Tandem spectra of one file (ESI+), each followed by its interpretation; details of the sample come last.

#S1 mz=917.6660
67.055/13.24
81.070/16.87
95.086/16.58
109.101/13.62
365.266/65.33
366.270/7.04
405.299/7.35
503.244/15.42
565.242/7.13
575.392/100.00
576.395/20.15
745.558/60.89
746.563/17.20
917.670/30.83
Fragments with one fitting formula: 109.101 C8H13+, 95.086 C7H11+, 81.070 C6H9+, 67.055 C5H7+. It comes off at 10.7 min.

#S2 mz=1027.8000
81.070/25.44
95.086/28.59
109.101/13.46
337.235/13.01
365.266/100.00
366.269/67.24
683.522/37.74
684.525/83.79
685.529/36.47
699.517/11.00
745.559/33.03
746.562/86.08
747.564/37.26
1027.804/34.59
Fragments with one fitting formula: 109.101 C8H13+, 95.086 C7H11+, 81.070 C6H9+. It comes off at 10.7 min.

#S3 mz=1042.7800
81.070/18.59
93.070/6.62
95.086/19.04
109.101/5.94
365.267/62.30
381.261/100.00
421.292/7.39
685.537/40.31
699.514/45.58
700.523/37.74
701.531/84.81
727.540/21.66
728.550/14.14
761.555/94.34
Fragments with one fitting formula: 109.101 C8H13+, 95.086 C7H11+, 93.070 C7H9+, 81.070 C6H9+. It comes off at 10.7 min.

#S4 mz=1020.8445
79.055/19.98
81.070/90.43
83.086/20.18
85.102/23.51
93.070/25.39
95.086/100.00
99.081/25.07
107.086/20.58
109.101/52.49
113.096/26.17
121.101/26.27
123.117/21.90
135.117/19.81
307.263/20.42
Fragments with one fitting formula: 113.096 C7H13O+, 109.101 C8H13+, 107.086 C8H11+, 99.081 C6H11O+, 95.086 C7H11+, 93.070 C7H9+, 85.102 C6H13+, 83.086 C6H11+, 81.070 C6H9+, 79.055 C6H7+. It comes off at 10.7 min.

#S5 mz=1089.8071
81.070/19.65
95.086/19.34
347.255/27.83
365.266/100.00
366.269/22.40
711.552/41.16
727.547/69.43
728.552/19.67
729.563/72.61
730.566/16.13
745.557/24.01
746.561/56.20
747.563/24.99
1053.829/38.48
Fragments with one fitting formula: 95.086 C7H11+, 81.070 C6H9+. It comes off at 10.7 min.

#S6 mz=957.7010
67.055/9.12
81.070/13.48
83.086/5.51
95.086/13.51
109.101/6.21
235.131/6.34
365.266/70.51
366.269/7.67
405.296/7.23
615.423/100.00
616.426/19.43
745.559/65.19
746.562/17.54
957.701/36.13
Fragments with one fitting formula: 109.101 C8H13+, 95.086 C7H11+, 81.070 C6H9+, 67.055 C5H7+. It comes off at 10.7 min.

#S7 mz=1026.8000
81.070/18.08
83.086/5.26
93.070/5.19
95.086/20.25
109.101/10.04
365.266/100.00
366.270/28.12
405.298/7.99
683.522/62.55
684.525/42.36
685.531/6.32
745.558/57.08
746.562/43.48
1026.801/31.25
Fragments with one fitting formula: 109.101 C8H13+, 95.086 C7H11+, 93.070 C7H9+, 83.086 C6H11+, 81.070 C6H9+. It comes off at 10.7 min.

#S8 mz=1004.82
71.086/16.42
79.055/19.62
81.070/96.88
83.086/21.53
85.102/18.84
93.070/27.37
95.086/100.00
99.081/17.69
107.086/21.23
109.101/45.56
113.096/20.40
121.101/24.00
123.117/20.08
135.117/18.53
Fragments with one fitting formula: 113.096 C7H13O+, 109.101 C8H13+, 107.086 C8H11+, 99.081 C6H11O+, 95.086 C7H11+, 93.070 C7H9+, 85.102 C6H13+, 83.086 C6H11+, 81.070 C6H9+, 79.055 C6H7+, 71.086 C5H11+. It comes off at 10.7 min.

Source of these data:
Species: Euphorbiaceae
Acquired on: Q-Exactive Plus
Preparation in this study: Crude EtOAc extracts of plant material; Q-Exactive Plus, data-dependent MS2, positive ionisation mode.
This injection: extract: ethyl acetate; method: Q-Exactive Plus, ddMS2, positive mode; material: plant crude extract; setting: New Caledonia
Title: New Caledonian Euphorbiaceae part1
Keywords: euphorbiaceae, new-caledonia
Repository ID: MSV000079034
